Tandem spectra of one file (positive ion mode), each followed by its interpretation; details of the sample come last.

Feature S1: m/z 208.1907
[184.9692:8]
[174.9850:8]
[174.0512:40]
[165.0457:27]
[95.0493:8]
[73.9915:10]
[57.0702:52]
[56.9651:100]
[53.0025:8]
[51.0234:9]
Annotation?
Best ion formula, uncertain: C10H26NO3+. This spectrum alone may not be enough to confirm it. Some main peaks are unassigned, so the spectrum may be mixed. RT = 409 s

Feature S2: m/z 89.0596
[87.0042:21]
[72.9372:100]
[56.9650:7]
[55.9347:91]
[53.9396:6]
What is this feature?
Ion C4H9O2+, likely [M+H]+ of C4H8O2; structure open. Some main peaks are unassigned, so the spectrum may be mixed. RT = 409 s

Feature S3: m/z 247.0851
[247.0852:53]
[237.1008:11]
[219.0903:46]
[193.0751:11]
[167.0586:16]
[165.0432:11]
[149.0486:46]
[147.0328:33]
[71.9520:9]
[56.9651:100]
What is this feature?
Probably not a sample metabolite as such: calcium adduct ion, CaC9H19O5+. Estimated probability 0.93. RT = 410 s

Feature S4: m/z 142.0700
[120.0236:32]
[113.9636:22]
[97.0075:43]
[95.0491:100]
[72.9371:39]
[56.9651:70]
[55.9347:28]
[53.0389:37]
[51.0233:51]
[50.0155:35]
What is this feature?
Fragments with one fitting formula: 53.0389 C4H5+, 51.0233 C4H3+. RT = 410 s

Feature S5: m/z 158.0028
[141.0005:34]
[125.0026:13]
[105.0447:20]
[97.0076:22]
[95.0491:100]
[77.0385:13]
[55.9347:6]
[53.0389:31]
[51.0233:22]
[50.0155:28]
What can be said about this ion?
Not annotated. RT = 410 s

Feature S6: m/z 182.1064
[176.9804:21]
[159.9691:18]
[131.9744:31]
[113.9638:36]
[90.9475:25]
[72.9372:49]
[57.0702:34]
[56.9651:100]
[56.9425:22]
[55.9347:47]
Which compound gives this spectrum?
Fragments with one fitting formula: 57.0702 C4H9+. RT = 410 s

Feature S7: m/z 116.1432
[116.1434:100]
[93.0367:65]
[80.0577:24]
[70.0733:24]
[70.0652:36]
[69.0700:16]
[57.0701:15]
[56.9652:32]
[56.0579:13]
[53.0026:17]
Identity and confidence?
Neutral losses: C3H9N to 57.0701. Fragments with one fitting formula: 57.0701 C4H9+. RT = 411 s

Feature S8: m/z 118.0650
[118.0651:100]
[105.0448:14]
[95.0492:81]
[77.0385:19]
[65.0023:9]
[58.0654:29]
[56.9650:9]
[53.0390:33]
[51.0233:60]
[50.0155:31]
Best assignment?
Ion formula C8H8N+; adduct and structure open. Estimated probability 0.99. RT = 411 s

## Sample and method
Organism: Homo sapiens
Instrument: Q Exactive
Study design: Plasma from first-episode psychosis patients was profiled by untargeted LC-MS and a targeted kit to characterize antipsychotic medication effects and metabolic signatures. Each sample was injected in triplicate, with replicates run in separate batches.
Clinical group: first episode psychosis
Material: plasma
Title: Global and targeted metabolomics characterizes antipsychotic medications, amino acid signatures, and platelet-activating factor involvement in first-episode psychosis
